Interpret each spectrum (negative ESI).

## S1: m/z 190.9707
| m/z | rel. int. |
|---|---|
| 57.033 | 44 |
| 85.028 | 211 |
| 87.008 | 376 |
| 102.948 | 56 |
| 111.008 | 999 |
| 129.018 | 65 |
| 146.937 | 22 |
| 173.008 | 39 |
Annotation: No confident formula. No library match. The spectrum may be mixed. RT = 122 s Collision energy 40.

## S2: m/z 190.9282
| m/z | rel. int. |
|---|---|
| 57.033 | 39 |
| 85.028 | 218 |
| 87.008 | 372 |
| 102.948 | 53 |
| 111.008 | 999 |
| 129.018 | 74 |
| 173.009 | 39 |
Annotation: No confident formula. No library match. The spectrum may be mixed. RT = 122 s Collision energy 40.

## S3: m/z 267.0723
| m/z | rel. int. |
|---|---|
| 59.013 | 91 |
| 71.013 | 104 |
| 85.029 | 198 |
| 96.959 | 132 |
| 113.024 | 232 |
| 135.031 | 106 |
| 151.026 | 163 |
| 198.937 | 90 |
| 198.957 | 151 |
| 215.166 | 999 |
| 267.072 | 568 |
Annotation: Tentative composition C9H15O9-. RT = 125 s Collision energy 40.

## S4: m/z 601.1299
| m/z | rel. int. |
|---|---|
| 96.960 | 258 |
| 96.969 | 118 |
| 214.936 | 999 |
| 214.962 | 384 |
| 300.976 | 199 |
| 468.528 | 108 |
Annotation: Reads as inorganic or metal-containing ion. Confidence 0.65. RT = 122 s Collision energy 40.

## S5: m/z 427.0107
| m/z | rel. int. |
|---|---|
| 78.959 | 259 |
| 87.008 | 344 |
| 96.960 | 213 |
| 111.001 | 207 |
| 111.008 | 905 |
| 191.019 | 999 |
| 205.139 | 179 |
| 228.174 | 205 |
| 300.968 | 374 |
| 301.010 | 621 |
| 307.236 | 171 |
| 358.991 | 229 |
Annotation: No confident formula. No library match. RT = 122 s Collision energy 40.

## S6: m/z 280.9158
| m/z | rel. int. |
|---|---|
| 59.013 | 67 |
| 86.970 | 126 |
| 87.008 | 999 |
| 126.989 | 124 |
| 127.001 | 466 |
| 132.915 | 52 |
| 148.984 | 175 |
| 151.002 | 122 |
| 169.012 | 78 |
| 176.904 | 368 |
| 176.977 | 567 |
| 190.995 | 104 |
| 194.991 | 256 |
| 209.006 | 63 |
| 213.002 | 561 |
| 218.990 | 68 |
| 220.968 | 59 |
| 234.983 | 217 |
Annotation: No confident formula. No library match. The spectrum may be mixed. RT = 125 s Collision energy 40.

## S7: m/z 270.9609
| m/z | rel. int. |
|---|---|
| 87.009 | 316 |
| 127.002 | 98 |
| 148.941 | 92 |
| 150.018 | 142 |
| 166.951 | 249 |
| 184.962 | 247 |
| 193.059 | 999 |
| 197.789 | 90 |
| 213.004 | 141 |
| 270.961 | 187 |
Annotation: No confident formula. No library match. The spectrum may be mixed. RT = 124 s Collision energy 40.

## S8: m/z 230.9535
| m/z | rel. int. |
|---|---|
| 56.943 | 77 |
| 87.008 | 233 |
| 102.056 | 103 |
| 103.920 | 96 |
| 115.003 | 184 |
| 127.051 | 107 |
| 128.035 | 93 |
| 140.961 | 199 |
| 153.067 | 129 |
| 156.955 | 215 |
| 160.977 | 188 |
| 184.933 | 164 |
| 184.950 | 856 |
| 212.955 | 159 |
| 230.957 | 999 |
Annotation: Reads as inorganic or metal-containing ion. Confidence 0.65. The spectrum may be mixed. RT = 122 s Collision energy 40.

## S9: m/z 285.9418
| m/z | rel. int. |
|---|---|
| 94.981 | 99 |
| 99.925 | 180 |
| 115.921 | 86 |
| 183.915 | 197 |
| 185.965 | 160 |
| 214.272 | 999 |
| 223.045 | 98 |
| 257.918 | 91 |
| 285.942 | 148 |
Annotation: Reads as inorganic or metal-containing ion. Confidence 0.65. RT = 123 s Collision energy 40.

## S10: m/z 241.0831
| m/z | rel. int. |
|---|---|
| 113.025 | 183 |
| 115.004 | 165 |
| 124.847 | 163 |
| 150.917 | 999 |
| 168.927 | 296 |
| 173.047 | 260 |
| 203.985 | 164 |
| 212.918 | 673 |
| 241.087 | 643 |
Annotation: Reads as inorganic or metal-containing ion. This scan alone may not settle the call. Confidence 0.78. The spectrum may be mixed. RT = 120 s Collision energy 40.

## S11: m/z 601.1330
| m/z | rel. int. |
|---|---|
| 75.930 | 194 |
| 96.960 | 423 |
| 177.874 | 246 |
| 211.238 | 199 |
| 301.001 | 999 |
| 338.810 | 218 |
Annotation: Reads as inorganic or metal-containing ion. This scan alone may not settle the call. Confidence 0.78. RT = 123 s Collision energy 40.

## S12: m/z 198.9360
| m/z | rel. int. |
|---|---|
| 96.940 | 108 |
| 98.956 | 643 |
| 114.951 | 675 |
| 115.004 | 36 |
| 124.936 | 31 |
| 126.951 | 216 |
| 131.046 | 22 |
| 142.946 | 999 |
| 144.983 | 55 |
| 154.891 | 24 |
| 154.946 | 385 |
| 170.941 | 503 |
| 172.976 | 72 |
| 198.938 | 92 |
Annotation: Reads as inorganic or metal-containing ion. Confidence 0.80. RT = 120 s Collision energy 40.

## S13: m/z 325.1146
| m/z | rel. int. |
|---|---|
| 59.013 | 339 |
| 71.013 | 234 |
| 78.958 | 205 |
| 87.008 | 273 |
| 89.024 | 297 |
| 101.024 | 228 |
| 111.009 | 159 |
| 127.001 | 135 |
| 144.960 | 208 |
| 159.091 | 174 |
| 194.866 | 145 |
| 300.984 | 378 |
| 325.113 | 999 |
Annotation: Ion C12H21O10-, likely [M-H]- of C12H22O10; structure open. RT = 125 s Collision energy 40.

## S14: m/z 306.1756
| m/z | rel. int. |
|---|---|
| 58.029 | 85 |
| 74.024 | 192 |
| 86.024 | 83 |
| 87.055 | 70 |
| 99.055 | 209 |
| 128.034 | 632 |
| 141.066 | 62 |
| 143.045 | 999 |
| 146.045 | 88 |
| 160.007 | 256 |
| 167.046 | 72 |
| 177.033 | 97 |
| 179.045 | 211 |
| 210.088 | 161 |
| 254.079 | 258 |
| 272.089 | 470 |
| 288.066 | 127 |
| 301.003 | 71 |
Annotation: No confident formula. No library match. The spectrum may be mixed. RT = 123 s Collision energy 40.

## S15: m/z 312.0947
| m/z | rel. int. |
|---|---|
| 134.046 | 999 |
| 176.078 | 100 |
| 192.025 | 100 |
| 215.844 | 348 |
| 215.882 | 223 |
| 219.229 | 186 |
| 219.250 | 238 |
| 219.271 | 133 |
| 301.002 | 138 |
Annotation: Tentative composition C11H14N5O6-. Some main peaks are unassigned, so the spectrum may be mixed. RT = 122 s Collision energy 40.

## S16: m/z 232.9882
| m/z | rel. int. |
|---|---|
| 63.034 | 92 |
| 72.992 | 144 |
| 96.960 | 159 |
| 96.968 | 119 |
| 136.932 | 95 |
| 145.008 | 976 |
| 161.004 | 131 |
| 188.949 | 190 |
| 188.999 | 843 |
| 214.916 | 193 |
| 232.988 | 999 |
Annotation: Tentative formulas, best first: C4H10O7PS- (62% of fragment height). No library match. RT = 120 s Collision energy 40.

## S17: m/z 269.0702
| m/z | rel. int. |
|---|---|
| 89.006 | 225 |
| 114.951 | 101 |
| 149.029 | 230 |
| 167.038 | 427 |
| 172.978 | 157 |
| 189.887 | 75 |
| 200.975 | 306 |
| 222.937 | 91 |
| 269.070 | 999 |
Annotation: Tentative composition C9H15O9-. What was isolated is the M+2 isotope of that ion. RT = 124 s Collision energy 40.

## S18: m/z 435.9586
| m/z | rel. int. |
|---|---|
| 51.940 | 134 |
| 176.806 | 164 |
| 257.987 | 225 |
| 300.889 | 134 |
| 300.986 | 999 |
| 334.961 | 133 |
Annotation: Reads as inorganic or metal-containing ion. This scan alone may not settle the call. Confidence 0.78. RT = 123 s Collision energy 40.

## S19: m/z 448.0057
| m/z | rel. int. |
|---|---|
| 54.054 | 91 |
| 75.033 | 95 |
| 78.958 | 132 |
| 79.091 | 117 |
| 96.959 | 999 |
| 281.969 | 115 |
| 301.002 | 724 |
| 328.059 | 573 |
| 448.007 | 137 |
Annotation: Tentative composition C10H13N5NaO10P2-. This ion alone may not settle the call. Some main peaks are unassigned, so the spectrum may be mixed. RT = 121 s Collision energy 40.

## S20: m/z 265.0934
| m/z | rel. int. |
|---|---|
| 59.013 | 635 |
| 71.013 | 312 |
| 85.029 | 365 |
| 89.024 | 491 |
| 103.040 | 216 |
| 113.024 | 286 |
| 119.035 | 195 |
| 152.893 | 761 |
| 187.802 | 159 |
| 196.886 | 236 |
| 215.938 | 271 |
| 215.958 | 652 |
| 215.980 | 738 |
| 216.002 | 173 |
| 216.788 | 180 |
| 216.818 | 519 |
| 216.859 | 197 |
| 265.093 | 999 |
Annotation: Losses from the precursor: C6H10O4 to 119.035, C6H10O5 to 103.040, C6H12O6 to 85.029. No confident formula. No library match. RT = 121 s Collision energy 40.

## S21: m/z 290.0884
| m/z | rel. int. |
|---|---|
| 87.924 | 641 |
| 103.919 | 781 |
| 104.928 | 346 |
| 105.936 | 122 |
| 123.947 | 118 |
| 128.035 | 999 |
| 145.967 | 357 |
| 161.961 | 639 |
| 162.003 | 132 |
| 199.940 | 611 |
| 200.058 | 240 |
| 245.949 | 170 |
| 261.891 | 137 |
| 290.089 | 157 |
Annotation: Ion C11H16NO8-, likely [M-H]- of C11H17NO8; structure open. Some main peaks are unassigned, so the spectrum may be mixed. The spectrum may be mixed. RT = 122 s Collision energy 40.

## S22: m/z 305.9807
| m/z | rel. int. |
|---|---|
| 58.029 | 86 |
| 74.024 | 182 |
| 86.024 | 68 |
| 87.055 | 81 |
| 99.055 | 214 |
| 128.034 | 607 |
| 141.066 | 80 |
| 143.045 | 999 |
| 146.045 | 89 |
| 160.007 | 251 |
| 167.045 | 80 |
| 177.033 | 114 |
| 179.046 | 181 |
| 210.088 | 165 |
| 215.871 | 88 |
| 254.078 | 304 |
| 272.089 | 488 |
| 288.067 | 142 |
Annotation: No confident formula. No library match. The spectrum may be mixed. RT = 125 s Collision energy 40.

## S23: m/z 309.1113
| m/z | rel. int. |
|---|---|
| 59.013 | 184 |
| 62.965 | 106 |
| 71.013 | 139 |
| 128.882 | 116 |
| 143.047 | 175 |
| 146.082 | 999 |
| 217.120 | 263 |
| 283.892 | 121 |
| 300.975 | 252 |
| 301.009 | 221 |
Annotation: No confident formula. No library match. The spectrum may be mixed. RT = 125 s Collision energy 40.

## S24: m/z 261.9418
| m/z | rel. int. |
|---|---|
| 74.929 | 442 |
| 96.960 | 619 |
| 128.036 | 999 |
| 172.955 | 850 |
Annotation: Reads as inorganic or metal-containing ion. Confidence 0.65. RT = 125 s Collision energy 40.

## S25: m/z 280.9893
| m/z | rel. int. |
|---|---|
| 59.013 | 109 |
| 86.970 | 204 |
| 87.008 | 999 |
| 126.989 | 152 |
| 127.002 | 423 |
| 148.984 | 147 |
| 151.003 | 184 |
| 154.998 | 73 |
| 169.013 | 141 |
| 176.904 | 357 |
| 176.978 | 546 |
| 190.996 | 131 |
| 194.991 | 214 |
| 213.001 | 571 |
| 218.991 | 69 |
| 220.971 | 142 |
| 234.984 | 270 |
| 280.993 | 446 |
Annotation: No confident formula. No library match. RT = 123 s Collision energy 40.

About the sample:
Organism: Triticum aestivum
Mass spectrometer: Thermo Q Exactive HF-X Orbitrap
Extract: 80% methanol
Method: negative polarity, C18
Strain: Zhengmai 7698
Material: grain
Sample: cultivar: ZM7698; sample source: wheat grains
Data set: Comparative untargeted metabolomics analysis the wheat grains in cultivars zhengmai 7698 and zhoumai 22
